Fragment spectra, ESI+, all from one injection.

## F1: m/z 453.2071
{"data": [[358.1124, 100, "C15H20NO9+ (loss of C3H13NO2)"], [179.0338, 63, "C9H7O4+"], [151.0389, 37, "C8H7O3+"], [178.0496, 21, "C9H8NO3+"], [196.0601, 17, "C9H10NO4+"], [150.0552, 15, "C8H8NO2+"], [238.0707, 15, "C11H12NO5+"], [136.0390, 12, "C7H6NO2+"], [60.0445, 11, "C2H6NO+"], [84.0805, 11, "C5H10N+"], [182.0443, 11, "C8H8NO4+"], [134.0599, 10, "C8H8NO+"], [340.1024, 10, "C15H18NO8+"], [107.0492, 9, "C7H7O+"], [298.0928, 8], [120.0804, 8, "C8H10N+"], [70.0651, 7, "C4H8N+"], [91.0600, 7], [79.0542, 6, "C6H7+"], [122.0596, 6, "C7H8NO+"], [316.1022, 6], [136.0761, 5, "C8H10NO+"]]}
What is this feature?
Tentative composition C18H33N2O11+. Retention time: 3.3 min.

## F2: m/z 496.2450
{"data": [[496.2428, 100, "C27H34N3O6+ precursor"], [408.1445, 20, "C23H22NO6+ (loss of C4H12N2)"], [175.0389, 13, "C10H7O3+"], [72.0807, 11, "C4H10N+"], [84.0806, 10, "C5H10N+"], [119.0490, 10, "C8H7O+"], [112.1122, 9, "C7H14N+"], [232.0967, 9, "C13H14NO3+"], [149.0593, 8, "C9H9O2+"], [110.0709, 7, "C5H8N3+"], [351.0855, 7, "C20H15O6+"], [214.9139, 6], [354.4074, 6], [91.0542, 6, "C7H7+"], [216.1000, 6], [386.7178, 6], [142.1071, 5], [268.0724, 5], [86.0961, 5, "C5H12N+"], [239.7337, 5], [95.0796, 4]]}
Best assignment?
Ion C27H34N3O6+, likely [M+H]+ of C27H33N3O6; structure open. This scan alone may not settle the call. Retention time: 4.0 min.

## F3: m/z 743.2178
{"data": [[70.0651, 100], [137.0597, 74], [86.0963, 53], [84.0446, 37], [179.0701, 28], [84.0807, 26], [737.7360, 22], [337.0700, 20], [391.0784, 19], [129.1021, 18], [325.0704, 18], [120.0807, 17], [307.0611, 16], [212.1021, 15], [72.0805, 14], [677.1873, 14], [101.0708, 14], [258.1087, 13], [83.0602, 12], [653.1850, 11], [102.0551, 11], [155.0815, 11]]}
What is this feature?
Small ions: 155.0815 C7H11N2O2+, 137.0597 C8H9O2+, 129.1021 C6H13N2O+, 120.0807 C8H10N+, 102.0551 C4H8NO2+, 101.0708 C4H9N2O+, 86.0963 C5H12N+, 84.0807 C5H10N+, 84.0446 C4H6NO+, 83.0602 C4H7N2+, 72.0805 C4H10N+, 70.0651 C4H8N+. Commonly read as 120.0807 (phenylalanine immonium), 86.0963 (leucine or isoleucine immonium), 84.0807 (lysine or pipecolate immonium), though other structures fit. Retention time: 4.3 min.

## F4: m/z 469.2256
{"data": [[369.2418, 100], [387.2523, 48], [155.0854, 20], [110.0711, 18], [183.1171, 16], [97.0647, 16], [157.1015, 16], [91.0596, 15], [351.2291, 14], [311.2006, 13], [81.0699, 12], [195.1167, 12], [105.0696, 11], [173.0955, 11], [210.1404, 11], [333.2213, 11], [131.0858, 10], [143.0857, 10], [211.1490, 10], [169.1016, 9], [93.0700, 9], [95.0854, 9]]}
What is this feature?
Small ions: 173.0955 C12H13O+, 169.1016 C13H13+, 157.1015 C12H13+, 155.0854 C12H11+, 143.0857 C11H11+, 131.0858 C10H11+, 110.0711 C5H8N3+, 105.0696 C8H9+, 97.0647 C6H9O+, 95.0854 C7H11+, 93.0700 C7H9+, 81.0699 C6H9+. Commonly read as 110.0711 (histidine immonium), though other structures fit. Retention time: 5.1 min.

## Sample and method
Organism or sample type: Mus musculus
Acquired on: Q Exactive
Material: feces
Genotype: Baat knockout
Extract: 70% methanol
Data set: BAAT knockout mouse metabolome
